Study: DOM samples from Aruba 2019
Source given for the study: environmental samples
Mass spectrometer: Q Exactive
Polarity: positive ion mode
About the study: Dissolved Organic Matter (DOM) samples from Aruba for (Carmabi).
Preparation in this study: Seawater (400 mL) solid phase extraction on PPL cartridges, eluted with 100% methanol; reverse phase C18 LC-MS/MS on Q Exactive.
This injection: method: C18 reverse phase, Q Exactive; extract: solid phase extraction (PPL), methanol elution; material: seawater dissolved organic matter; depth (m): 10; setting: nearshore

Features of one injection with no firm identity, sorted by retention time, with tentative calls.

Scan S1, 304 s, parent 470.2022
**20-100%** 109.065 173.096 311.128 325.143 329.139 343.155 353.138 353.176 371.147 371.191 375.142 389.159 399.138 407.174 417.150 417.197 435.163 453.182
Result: Ion C22H32NO10+, likely [M+NH4]+ of C22H28O10; structure open.
Peaks:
389.159 C21H25O7+ loss of CH7NO3
353.138 C21H21O5+
343.155 C20H23O5+
329.139 C19H21O5+
325.143 C20H21O4+
311.128 C19H19O4+
173.096 C12H13O+
109.065 C7H9O+

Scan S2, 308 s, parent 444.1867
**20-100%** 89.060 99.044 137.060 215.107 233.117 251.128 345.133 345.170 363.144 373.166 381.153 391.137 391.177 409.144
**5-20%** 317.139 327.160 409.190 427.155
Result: Ion formula probably C20H30NO10+.
Peaks:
363.144 C19H23O7+ loss of CH7NO3
345.133 C19H21O6+ loss of CH9NO4
317.139 C18H21O5+
251.128 C14H19O4+
233.117 C14H17O3+
215.107 C14H15O2+
137.060 C8H9O2+
99.044 C5H7O2+
89.060 C4H9O2+

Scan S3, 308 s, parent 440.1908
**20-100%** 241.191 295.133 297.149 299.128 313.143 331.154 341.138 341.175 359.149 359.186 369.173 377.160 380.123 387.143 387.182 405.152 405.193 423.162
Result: Ion C21H30NO9+, likely [M+NH4]+ of C21H26O9; structure open.
Peaks:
387.143 C21H23O7+ loss of 2 H2O + NH3
377.160 C20H25O7+ loss of CH5NO2
359.149 C20H23O6+ loss of CH7NO3
341.138 C20H21O5+ loss of CH9NO4
331.154 C19H23O5+
313.143 C19H21O4+
299.128 C18H19O4+
297.149 C19H21O3+
295.133 C19H19O3+

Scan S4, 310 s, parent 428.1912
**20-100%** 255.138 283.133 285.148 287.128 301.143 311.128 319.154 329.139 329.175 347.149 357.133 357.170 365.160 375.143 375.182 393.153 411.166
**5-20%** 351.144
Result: Ion C20H30NO9+, likely [M+NH4]+ of C20H26O9; structure open.
Peaks:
411.166 C20H27O9+ loss of NH3
375.143 C20H23O7+ loss of 2 H2O + NH3
365.160 C19H25O7+ loss of CH5NO2
357.133 C20H21O6+ loss of H9NO3
351.144 C18H23O7+ loss of C2H7NO2
347.149 C19H23O6+ loss of CH7NO3
329.139 C19H21O5+ loss of CH9NO4
319.154 C18H23O5+
311.128 C19H19O4+
301.143 C18H21O4+
287.128 C17H19O4+
285.148 C18H21O3+
283.133 C18H19O3+
255.138 C17H19O2+

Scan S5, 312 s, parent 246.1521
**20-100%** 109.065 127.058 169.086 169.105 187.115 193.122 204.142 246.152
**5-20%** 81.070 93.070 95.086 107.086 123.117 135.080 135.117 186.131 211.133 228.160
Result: Ion C12H24NO2S+, likely [M+H]+ of C12H23NO2S; structure open.
Peaks:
246.152 C12H24NO2S+ precursor
204.142 C10H22NOS+ loss of C2H2O
187.115 C10H19OS+ loss of C2H5NO
186.131 C10H20NS+ loss of C2H4O2
169.105 C10H17S+ loss of C2H7NO2
135.117 C10H15+
135.080 C9H11O+
127.058 C7H11S+
123.117 C9H15+
109.065 C7H9O+
107.086 C8H11+
95.086 C7H11+
93.070 C7H9+
81.070 C6H9+

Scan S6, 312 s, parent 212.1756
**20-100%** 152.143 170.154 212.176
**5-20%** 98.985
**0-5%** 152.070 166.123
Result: Ion C11H22N3O+, likely [M+H]+ of C11H21N3O; structure open.
Peaks:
212.176 C11H22N3O+ precursor
170.154 C10H20NO+ loss of CH2N2
152.143 C10H18N+ loss of CH4N2O

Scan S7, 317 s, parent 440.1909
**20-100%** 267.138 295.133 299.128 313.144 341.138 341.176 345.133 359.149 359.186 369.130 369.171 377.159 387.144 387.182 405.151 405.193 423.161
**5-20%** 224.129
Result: Ion C21H30NO9+, likely [M+NH4]+ of C21H26O9; structure open.
Peaks:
387.144 C21H23O7+ loss of 2 H2O + NH3
377.159 C20H25O7+ loss of CH5NO2
359.149 C20H23O6+ loss of CH7NO3
345.133 C19H21O6+ loss of C2H9NO3
341.138 C20H21O5+ loss of CH9NO4
313.144 C19H21O4+
299.128 C18H19O4+
295.133 C19H19O3+
267.138 C18H19O2+
224.129 C12H18NO3+

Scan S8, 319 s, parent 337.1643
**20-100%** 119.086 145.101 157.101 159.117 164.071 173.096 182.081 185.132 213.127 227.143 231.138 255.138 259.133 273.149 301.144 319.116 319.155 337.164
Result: Ion C18H25O6+, likely [M+H]+ of C18H24O6; structure open.
Peaks:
337.164 C18H25O6+ precursor
319.155 C18H23O5+ loss of H2O
301.144 C18H21O4+ loss of 2 H2O
273.149 C17H21O3+ loss of CH2O2 + H2O
259.133 C16H19O3+ loss of C2H6O3
255.138 C17H19O2+ loss of CH6O4
231.138 C15H19O2+
227.143 C16H19O+
213.127 C15H17O+
185.132 C14H17+
173.096 C12H13O+
159.117 C12H15+
157.101 C12H13+
145.101 C11H13+
119.086 C9H11+

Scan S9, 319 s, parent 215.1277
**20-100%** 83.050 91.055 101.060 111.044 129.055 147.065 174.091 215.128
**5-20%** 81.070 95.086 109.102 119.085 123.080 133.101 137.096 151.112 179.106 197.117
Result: Ion C11H19O4+, likely [M+H]+ of C11H18O4; structure open.
Peaks:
215.128 C11H19O4+ precursor
197.117 C11H17O3+ loss of H2O
179.106 C11H15O2+ loss of 2 H2O
151.112 C10H15O+ loss of CH2O2 + H2O
147.065 C6H11O4+ loss of C5H8
137.096 C9H13O+ loss of C2H6O3
133.101 C10H13+ loss of CH6O4
129.055 C6H9O3+ loss of C5H10O
123.080 C8H11O+ loss of C3H8O3
119.085 C9H11+ loss of C2H8O4
111.044 C6H7O2+
109.102 C8H13+
101.060 C5H9O2+
95.086 C7H11+
91.055 C7H7+
83.050 C5H7O+
81.070 C6H9+

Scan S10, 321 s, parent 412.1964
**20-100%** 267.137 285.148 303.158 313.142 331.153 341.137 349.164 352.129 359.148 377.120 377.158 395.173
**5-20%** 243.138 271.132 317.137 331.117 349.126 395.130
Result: Ion C20H30NO8+, likely [M+NH4]+ of C20H26O8; structure open.

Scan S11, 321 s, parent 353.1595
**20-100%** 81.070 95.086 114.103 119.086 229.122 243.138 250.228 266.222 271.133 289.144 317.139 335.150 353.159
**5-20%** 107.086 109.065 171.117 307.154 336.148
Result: Ion C18H25O7+, likely [M+H]+ of C18H24O7; structure open.
Peaks:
353.159 C18H25O7+ precursor
335.150 C18H23O6+ loss of H2O
317.139 C18H21O5+ loss of 2 H2O
307.154 C17H23O5+ loss of CH2O2
289.144 C17H21O4+ loss of CH2O2 + H2O
271.133 C17H19O3+ loss of CH6O4
243.138 C16H19O2+
229.122 C15H17O2+
171.117 C13H15+
119.086 C9H11+
109.065 C7H9O+
107.086 C8H11+
95.086 C7H11+
81.070 C6H9+

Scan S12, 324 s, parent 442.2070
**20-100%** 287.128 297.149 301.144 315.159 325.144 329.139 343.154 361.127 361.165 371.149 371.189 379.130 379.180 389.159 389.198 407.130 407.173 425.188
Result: Ion C21H32NO9+, likely [M+NH4]+ of C21H28O9; structure open.
Peaks:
389.159 C21H25O7+ loss of 2 H2O + NH3
371.149 C21H23O6+ loss of H9NO3
361.165 C20H25O6+ loss of CH7NO3
343.154 C20H23O5+ loss of CH9NO4
329.139 C19H21O5+
325.144 C20H21O4+
315.159 C19H23O4+
301.144 C18H21O4+
297.149 C19H21O3+

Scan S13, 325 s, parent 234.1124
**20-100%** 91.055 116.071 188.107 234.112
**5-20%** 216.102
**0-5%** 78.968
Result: [M+H]+ of C13H15NO3; best candidate, uncertain: 1-(2-phenylacetyl)pyrrolidine-2-carboxylic acid, O=C(O)C1CCCN1C(=O)Cc1ccccc1. Likely class: Carboxylic acids and derivatives.
Ranked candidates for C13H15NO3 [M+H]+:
0.52 1-(2-phenylacetyl)pyrrolidine-2-carboxylic acid, O=C(O)C1CCCN1C(=O)Cc1ccccc1
0.48 not listed
Peaks:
234.112 C13H16NO3+ precursor
216.102 C13H14NO2+ loss of H2O
188.107 C12H14NO+ loss of CH2O2
116.071 C5H10NO2+
91.055 C7H7+

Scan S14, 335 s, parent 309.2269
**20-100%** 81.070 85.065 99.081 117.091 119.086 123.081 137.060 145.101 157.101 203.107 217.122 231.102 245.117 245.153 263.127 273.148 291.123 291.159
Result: Ion formula probably C15H33O6+.
Peaks:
157.101 C12H13+
145.101 C11H13+
137.060 C8H9O2+
123.081 C8H11O+
119.086 C9H11+
117.091 C6H13O2+
99.081 C6H11O+
85.065 C5H9O+
81.070 C6H9+

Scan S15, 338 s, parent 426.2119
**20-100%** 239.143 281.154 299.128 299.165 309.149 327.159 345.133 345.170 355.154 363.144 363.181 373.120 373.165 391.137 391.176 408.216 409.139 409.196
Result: Ion C21H32NO8+, likely [M+NH4]+ of C21H28O8; structure open.
Peaks:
391.176 C21H27O7+ loss of H2O + NH3
373.165 C21H25O6+ loss of 2 H2O + NH3
363.181 C20H27O6+ loss of CH5NO2
363.144 C19H23O7+ loss of C2H9NO
355.154 C21H23O5+ loss of H9NO3
345.170 C20H25O5+ loss of CH7NO3
345.133 C19H21O6+ loss of C2H11NO2
327.159 C20H23O4+ loss of CH9NO4
309.149 C20H21O3+
299.165 C19H23O3+
299.128 C18H19O4+
281.154 C19H21O2+
